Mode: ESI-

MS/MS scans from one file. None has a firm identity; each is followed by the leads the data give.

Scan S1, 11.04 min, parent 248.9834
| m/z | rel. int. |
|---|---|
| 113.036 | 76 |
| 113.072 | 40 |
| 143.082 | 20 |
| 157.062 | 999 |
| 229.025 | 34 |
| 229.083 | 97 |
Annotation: Low-mass fragments fit 113.036 C4H5N2O2-.

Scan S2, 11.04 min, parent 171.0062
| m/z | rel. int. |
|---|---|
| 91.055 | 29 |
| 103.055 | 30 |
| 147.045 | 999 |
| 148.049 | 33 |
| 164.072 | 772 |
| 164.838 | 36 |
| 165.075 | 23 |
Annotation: Tentative composition C3H8O6P-. Much of the strong signal is not assigned to this ion.

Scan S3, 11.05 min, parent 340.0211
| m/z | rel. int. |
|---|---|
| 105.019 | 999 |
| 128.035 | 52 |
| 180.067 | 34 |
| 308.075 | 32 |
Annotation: Low-mass fragments fit 128.035 C5H6NO3-, 105.019 C3H5O4-.

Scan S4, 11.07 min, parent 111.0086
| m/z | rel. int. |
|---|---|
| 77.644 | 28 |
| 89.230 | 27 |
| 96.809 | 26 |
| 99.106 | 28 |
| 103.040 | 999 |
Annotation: Composition C5H3O3-; not identified further. Another ion of the same compound would help confirm this. Much of the strong signal is not assigned to this ion.

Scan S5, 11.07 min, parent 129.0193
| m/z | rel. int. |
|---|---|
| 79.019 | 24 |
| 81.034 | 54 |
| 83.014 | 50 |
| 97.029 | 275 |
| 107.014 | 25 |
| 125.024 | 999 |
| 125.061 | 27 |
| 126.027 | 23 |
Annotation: Composition C5H5O4-; not identified further. Much of the strong signal is not assigned to this ion.

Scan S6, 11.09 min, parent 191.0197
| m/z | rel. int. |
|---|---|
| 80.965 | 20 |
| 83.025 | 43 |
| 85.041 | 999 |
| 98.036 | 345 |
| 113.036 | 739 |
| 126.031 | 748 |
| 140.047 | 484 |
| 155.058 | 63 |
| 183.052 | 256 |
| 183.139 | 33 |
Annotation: Tentative composition C6H7O7-. Much of the strong signal is not assigned to this ion.

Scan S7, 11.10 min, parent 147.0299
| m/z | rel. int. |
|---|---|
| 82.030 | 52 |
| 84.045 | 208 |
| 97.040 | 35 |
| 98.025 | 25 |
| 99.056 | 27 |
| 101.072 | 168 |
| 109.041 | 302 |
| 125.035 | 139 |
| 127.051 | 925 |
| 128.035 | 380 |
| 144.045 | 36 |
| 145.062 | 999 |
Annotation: Tentative composition C5H7O5-. Much of the strong signal is not assigned to this ion.

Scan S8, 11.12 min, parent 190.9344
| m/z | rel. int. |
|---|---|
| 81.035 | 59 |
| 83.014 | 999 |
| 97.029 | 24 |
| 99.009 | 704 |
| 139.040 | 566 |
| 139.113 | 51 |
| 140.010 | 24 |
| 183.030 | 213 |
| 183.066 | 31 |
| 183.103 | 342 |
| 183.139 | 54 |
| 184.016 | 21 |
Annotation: Unassigned.

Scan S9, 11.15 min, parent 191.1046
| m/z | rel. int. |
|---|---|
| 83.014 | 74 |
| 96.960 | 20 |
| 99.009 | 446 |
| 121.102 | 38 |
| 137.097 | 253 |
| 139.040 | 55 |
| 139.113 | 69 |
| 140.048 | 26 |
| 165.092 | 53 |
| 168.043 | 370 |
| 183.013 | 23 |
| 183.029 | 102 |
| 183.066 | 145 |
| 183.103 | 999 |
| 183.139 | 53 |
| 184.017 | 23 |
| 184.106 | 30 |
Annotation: Low-mass fragments fit 83.014 C4H3O2-.

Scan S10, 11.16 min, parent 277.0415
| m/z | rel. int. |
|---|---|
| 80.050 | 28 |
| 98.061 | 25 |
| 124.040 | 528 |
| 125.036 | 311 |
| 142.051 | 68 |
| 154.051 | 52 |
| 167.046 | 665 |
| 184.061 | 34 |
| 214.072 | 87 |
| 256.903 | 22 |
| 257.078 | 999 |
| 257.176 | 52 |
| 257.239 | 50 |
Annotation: Low-mass fragments fit 125.036 C5H5N2O2-.

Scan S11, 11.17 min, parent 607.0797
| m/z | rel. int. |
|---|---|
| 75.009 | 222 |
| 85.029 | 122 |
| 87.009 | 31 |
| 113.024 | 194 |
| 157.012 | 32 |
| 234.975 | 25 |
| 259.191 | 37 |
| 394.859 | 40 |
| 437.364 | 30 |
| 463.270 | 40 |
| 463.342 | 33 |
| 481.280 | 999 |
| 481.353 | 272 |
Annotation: Low-mass fragments fit 113.024 C5H5O3-, 85.029 C4H5O2-, 75.009 C2H3O3-.

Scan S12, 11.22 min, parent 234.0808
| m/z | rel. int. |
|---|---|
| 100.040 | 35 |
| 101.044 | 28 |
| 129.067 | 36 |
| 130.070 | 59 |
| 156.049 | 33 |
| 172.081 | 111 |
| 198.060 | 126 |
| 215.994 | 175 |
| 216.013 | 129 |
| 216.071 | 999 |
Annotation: Ranked ion formulas (unconfirmed): C9H16NO4S- (66% of fragment height). If right, neutral C9H17NO4S, [M-H]-. Assuming C9H16NO4S-: fragments: 216.071 C9H14NO3S-, 198.060 C9H12NO2S-, 172.081 C8H14NOS-, 130.070 C6H12NS-. Precursor loses H2O to 216.071, 2 H2O to 198.060.

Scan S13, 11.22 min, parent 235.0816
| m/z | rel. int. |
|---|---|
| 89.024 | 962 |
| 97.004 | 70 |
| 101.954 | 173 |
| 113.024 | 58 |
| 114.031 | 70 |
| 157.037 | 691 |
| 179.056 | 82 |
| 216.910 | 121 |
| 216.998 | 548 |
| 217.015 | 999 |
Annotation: Precursor loses C6H10O4 to 89.024. Low-mass fragments fit 113.024 C5H5O3-, 89.024 C3H5O3-.

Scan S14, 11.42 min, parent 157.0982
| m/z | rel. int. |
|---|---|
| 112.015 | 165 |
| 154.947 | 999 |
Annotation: Tentative composition C7H13N2O2-. Much of the strong signal is not assigned to this ion.

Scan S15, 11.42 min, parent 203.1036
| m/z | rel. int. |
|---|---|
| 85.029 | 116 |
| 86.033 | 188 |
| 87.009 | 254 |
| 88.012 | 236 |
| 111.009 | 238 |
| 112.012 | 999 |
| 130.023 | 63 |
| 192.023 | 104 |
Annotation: Tentative composition C8H15N2O4-. Another ion of the same compound would help confirm this. Much of the strong signal is not assigned to this ion.

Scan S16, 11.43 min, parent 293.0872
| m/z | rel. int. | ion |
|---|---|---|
| 89.024 | 999 | C3H5O3- |
| 101.024 | 24 |  |
| 113.024 | 21 |  |
| 141.092 | 24 |  |
| 149.097 | 88 |  |
| 154.947 | 33 |  |
| 172.991 | 67 |  |
| 182.028 | 772 |  |
| 225.149 | 38 |  |
| 269.212 | 27 |  |
| 269.248 | 34 |  |
Annotation: Tentative composition C11H17O9-. (p = 0.55)
